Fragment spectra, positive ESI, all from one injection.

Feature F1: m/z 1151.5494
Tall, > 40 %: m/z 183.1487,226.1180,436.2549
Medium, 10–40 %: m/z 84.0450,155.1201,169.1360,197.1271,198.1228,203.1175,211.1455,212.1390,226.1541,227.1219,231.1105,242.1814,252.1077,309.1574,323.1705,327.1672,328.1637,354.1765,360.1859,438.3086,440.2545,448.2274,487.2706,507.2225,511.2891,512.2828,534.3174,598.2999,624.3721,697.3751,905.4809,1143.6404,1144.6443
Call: Small ions: 84.0450 C4H6NO+. Possible markers: 84.0450 (glutamate or glutamine fragment). No formula scored well. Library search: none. Observed at 316 s.

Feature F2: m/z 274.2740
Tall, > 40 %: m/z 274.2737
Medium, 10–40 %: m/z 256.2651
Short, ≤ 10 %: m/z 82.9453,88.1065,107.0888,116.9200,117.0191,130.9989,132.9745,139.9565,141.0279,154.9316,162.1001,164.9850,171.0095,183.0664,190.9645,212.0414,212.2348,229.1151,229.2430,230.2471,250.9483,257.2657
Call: The ion is C16H36NO2+. A better scan would help confirm this. Observed at 318 s.

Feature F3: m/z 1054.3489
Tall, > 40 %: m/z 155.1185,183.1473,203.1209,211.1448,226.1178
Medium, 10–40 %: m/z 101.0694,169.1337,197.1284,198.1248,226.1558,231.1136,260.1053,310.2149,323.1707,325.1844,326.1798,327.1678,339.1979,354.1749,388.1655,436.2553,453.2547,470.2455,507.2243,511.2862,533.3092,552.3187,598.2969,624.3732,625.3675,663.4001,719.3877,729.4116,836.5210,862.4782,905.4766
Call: Small ions: 169.1337 C9H17N2O+, 155.1185 C8H15N2O+. No formula scored well. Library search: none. Observed at 317 s.

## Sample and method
Organism: Homo sapiens
Instrument: maXis
Method: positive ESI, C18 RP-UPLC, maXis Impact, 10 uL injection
Material: breast milk
Extract: methanol-water (4:1)
Clinical group: healthy
MassIVE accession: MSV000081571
